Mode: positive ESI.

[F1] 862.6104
s, above 20% of base peak: 255.2322 [C16H31O2+],862.6110 [C42H88NO16+ precursor]
m, 5-20%: 89.0597 [C4H9O2+],133.0858,256.2352
w, below 5%: 177.1125,845.5803
Result: Likely CCCCCCCCCCCCCC(=O)OCCOCCOCCOCCOCCOCCOCCOCCOCCOCCOCCOCCOCCOCCO or a close isomer (C42H84O16, [M+NH4]+). Class: Fatty Acyls. Confidence 0.78. Eluted at 6.8 min.
Possible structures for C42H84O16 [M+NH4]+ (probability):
  0.78 CCCCCCCCCCCCCC(=O)OCCOCCOCCOCCOCCOCCOCCOCCOCCOCCOCCOCCOCCOCCO
  0.22 other

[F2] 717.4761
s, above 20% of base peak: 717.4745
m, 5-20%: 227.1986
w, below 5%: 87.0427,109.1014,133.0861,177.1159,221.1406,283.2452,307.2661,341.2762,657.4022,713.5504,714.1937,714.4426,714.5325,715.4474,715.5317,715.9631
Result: Ion formula probably C38H69O12+. This scan alone may not settle the call. Eluted at 6.7 min.

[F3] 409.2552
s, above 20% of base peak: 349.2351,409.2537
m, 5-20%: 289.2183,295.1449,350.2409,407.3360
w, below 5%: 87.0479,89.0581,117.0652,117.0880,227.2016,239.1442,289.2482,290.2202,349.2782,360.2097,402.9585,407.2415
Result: Ion formula probably C21H38NaO6+. Eluted at 6.6 min.

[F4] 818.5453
s, above 20% of base peak: 227.2004 [C14H27O2+],818.5486 [C39H80NO16+ precursor]
m, 5-20%: 89.0600 [C4H9O2+],131.0878,133.0852,133.1010,228.2024,253.2181,643.3542,721.5045 [C38H73O12+],815.4985,815.5526
w, below 5%: 161.0800,177.1622,583.3344,703.3668,763.3991,816.4143
Result: Ion C39H80NO16+, likely [M+NH4]+ of C39H76O16; structure open. This scan alone may not settle the call. Confidence 0.88. Eluted at 6.6 min.
Possible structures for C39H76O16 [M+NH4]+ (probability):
  0.30 CCCCCCCCCCCC(=O)OCCOCCOCCOCCOCCOCCOCCOCCOCCOCCOCCOCCOCC(=O)OC
  0.18 CCCCCCCCCCCC(=O)OCCOCCOCCOCCOCCOCCOCCOCCOCCOCCOCCOCCOCCC(=O)O
  0.52 other

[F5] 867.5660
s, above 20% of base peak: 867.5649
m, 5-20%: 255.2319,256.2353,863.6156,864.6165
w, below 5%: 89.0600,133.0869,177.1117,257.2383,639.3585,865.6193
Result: Ion formula probably C42H84NaO16+. This ion alone may not settle the call. Eluted at 6.8 min.

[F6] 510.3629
s, above 20% of base peak: 227.2004 [C14H27O2+],255.2314 [C16H31O2+],510.3634 [C25H52NO9+ precursor]
m, 5-20%: 89.0600 [C4H9O2+],133.0856,166.0897,228.2048,256.2336,507.2959
w, below 5%: 124.0829,177.1139,188.1045,465.3398,493.3342 [C25H49O9+],500.3246,500.8200,508.2985,508.8363
Result: Ion formula probably C25H52NO9+. Confidence 0.66. Eluted at 6.7 min.
Possible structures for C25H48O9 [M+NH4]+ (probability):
  0.42 CCCCCCCCCCCC(=O)OCCOCCOCCOCCOCCOCC(=O)OC
  0.12 CCCCCCCCCCCC(=O)OCCOCCOCCOCCOCCOCCC(=O)O
  0.46 other

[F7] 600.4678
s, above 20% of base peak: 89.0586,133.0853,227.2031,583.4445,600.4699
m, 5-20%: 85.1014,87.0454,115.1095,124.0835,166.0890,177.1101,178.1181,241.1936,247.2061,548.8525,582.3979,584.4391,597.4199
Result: The ion is C30H66NO10+. This scan alone may not settle the call. Eluted at 6.6 min.

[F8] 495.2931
s, above 20% of base peak: 227.1984,375.2522,435.2717 [C23H40NaO6+],495.2933 [C25H44NaO8+ precursor]
m, 5-20%: 133.0862,228.1997,255.2292,307.2635 [C20H35O2+],315.2223,376.2542,436.2813,493.3158
w, below 5%: 81.0688 [C6H9+],89.0580,177.1086,233.2278,325.2767,433.2803 [C22H41O8+]
Result: Ion formula probably C25H44NaO8+. This scan alone may not settle the call. Confidence 0.83. Eluted at 6.7 min.

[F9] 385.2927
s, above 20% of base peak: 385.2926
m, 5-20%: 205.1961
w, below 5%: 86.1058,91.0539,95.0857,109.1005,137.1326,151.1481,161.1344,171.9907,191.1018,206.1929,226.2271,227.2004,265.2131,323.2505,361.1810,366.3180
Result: Ion formula probably C22H41O5+. This scan alone may not settle the call. Eluted at 6.6 min.

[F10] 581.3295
s, above 20% of base peak: 227.2005 [C14H27O2+],521.3084 [C29H45O8+],581.3284 [C31H49O10+ precursor]
m, 5-20%: 121.1009 [C9H13+],228.2035,255.2335,325.2741 [C20H37O3+],401.2640,461.2852,522.3080,579.3478
w, below 5%: 89.0608,149.1355,177.1104,307.2650,462.2971,519.3277,545.4062
Result: Ion formula probably C31H49O10+. This scan alone may not settle the call. Confidence 0.53. Eluted at 6.7 min.

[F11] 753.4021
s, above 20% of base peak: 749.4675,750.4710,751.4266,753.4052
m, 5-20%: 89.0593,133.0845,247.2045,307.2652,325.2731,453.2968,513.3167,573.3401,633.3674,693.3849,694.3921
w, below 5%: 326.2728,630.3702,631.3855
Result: Precursor loses C6H12O6 to 573.3401. Low-mass fragments fit 89.0593 C4H9O2+. Formula: undetermined. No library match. Eluted at 6.7 min.

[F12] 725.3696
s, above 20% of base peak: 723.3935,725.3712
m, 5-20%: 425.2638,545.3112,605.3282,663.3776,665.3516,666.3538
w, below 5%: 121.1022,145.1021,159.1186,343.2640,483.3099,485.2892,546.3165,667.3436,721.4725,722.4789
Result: Ion formula probably C35H58NaO14+. This scan alone may not settle the call. Eluted at 6.6 min.

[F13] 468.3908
s, above 20% of base peak: 89.0597,205.1931,283.1732 [C12H27O7+],407.2375,451.3611 [C24H51O7+],452.3727,468.3885 [C24H54NO7+ precursor]
m, 5-20%: 85.1008 [C6H13+],109.1027,133.0841,135.1164 [C10H15+],169.2007,175.1496,177.1125,408.2404,453.3795,465.2860,466.3095
Result: Ion C24H54NO7+, likely [M+NH4]+ of C24H50O7; structure open. This scan alone may not settle the call. Confidence 0.70. Eluted at 6.6 min.
Possible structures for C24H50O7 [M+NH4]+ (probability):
  0.27 Hexaethylene glycol monododecyl ether, CCCCCCCCCCCCOCCOCCOCCOCCOCCOCCO
  0.73 other

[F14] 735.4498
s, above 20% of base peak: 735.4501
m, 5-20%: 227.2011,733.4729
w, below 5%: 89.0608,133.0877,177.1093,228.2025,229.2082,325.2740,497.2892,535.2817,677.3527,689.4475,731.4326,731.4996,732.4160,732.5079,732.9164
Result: Ion formula probably C35H68NaO14+. This ion alone may not settle the call. Eluted at 6.6 min.

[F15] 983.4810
s, above 20% of base peak: 981.5005,983.4850 [C47H76NaO20+ precursor]
m, 5-20%: 563.3374 [C26H52NaO11+],623.3575,683.3682 [C28H59O18+],743.3960 [C39H60NaO12+],803.4182 [C41H64NaO14+],863.4556 [C40H72NaO18+],921.4711 [C44H73O20+],923.4673 [C47H71O18+],924.4679,979.5140,980.4994,981.6348
w, below 5%: 621.3903,681.3976,744.4036,861.4564
Result: Ion formula probably C47H76NaO20+. This scan alone may not settle the call. Confidence 0.79. Eluted at 6.6 min.

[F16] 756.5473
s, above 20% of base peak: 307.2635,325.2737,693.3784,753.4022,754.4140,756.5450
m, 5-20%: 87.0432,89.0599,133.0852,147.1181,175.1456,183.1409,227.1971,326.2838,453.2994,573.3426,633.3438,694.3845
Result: Ion C38H78NO13+, likely [M+NH4]+ of C38H74O13; structure open. Eluted at 6.7 min.

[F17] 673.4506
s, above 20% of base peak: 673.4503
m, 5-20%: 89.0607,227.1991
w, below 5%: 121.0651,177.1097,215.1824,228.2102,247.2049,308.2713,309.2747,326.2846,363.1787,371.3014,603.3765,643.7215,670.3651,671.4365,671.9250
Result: Ion formula probably C36H65O11+. This scan alone may not settle the call. Eluted at 6.7 min.

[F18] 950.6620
s, above 20% of base peak: 255.2316 [C16H31O2+],950.6606 [C46H96NO18+ precursor]
m, 5-20%: 89.0604 [C4H9O2+],133.0862,177.1112,256.2347,257.2374
w, below 5%: 134.0885,185.1320,227.2001,283.2609,343.2853,397.2755,895.4627,933.6296,947.4495,947.6170,948.5432
Result: Likely CCCCCCCCCCCCCC(=O)OCCOCCOCCOCCOCCOCCOCCOCCOCCOCCOCCOCCOCCOCCOCCOCCO or a close isomer (C46H92O18, [M+NH4]+). Class: Fatty Acyls. Confidence 0.71. Eluted at 6.7 min.
Possible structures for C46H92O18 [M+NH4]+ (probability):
  0.71 CCCCCCCCCCCCCC(=O)OCCOCCOCCOCCOCCOCCOCCOCCOCCOCCOCCOCCOCCOCCOCCOCCO
  0.29 other

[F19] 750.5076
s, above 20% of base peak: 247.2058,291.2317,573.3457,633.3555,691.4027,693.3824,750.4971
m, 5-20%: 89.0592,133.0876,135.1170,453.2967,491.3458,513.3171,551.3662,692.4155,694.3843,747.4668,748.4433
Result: Low-mass fragments fit 135.1170 C10H15+, 89.0592 C4H9O2+. Formula: undetermined. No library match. Eluted at 6.7 min.

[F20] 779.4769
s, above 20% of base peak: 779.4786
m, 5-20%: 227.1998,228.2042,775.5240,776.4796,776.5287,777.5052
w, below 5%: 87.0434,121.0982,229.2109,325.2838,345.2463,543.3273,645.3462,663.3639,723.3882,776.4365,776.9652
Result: Low-mass fragments fit 87.0434 C4H7O2+. Formula: undetermined. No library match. Eluted at 6.6 min.

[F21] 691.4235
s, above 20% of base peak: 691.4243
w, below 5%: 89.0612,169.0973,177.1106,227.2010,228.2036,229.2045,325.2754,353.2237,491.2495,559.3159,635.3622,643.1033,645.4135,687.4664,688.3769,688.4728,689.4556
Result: Ion formula probably C33H64NaO13+. This ion alone may not settle the call. Eluted at 6.6 min.

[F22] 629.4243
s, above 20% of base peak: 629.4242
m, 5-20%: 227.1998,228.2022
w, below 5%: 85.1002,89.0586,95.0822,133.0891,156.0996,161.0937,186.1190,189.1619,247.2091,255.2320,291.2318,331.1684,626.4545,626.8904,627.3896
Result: Ion formula probably C34H61O10+. This scan alone may not settle the call. Eluted at 6.7 min.

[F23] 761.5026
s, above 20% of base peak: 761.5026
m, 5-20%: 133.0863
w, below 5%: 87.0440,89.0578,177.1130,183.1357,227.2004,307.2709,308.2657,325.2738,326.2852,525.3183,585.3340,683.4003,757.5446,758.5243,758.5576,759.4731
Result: Ion formula probably C40H73O13+. This scan alone may not settle the call. Eluted at 6.7 min.

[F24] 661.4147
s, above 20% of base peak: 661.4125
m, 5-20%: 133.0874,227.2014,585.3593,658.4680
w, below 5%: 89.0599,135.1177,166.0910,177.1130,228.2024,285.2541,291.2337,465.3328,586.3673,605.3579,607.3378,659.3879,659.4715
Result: Ion formula probably C34H61O12+. This scan alone may not settle the call. Eluted at 6.7 min.

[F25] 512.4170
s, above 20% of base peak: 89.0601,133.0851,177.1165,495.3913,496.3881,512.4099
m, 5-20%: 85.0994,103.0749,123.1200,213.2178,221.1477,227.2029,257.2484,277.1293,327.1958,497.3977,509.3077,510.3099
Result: Precursor loses NH3 to 495.3913. Low-mass fragments fit 89.0601 C4H9O2+. Formula: undetermined. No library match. Eluted at 6.6 min.

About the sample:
Instrument: maXis
Study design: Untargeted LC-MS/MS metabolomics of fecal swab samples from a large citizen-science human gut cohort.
Sample metadata: run type: blank
Dataset: AmericanGut3K dataset
